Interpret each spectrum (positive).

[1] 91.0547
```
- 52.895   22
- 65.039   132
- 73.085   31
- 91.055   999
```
Composition C7H7+; not identified further. This scan alone may not settle the call. (p = 0.91). Elutes at 7.6 min.
Peak assignments: 65.039 = C5H5+; 91.055 = C7H7+ (precursor)

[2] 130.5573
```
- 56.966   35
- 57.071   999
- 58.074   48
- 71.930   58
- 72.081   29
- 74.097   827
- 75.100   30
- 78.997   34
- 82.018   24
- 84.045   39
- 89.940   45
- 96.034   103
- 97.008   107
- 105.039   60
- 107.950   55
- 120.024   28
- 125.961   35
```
Not annotated. Elutes at 0.6 min.

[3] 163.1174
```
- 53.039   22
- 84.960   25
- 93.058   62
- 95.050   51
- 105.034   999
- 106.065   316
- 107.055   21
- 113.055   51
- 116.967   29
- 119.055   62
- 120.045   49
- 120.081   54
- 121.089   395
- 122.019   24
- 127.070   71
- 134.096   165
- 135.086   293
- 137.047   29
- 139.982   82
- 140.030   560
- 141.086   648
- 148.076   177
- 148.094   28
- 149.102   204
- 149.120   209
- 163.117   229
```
Neutral losses: C2H4 to 135.086. Elutes at 6.5 min.

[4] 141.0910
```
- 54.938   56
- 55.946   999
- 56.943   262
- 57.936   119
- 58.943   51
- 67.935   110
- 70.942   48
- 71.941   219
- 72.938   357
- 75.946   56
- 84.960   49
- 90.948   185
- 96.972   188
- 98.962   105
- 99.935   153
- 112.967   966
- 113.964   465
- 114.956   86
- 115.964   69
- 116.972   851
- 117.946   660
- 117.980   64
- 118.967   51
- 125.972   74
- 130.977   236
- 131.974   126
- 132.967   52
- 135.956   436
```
Ion formula probably C8H13O2+. Some main peaks are unassigned, so the spectrum may be mixed. Elutes at 0.2 min.

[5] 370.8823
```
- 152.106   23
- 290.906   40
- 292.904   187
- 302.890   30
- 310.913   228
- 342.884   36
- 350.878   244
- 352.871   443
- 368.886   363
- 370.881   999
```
Likely inorganic or metal-containing ion. (p = 0.80). Elutes at 3.1 min.

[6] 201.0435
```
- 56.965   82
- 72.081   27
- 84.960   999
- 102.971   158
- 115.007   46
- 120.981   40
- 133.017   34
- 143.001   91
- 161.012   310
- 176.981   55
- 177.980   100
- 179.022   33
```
Probably not a sample metabolite as such: calcium adduct ion, CaC7H13O4+. (p = 0.62). Elutes at 0.6 min.

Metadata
MS platform: Q Exactive Plus
State: FL
Setting: city: Palm Bay
Extract: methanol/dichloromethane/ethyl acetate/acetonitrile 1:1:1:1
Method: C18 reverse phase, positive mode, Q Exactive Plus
Material: backyard soil
Study: Universtiy of Oklahoma USA soils 2019
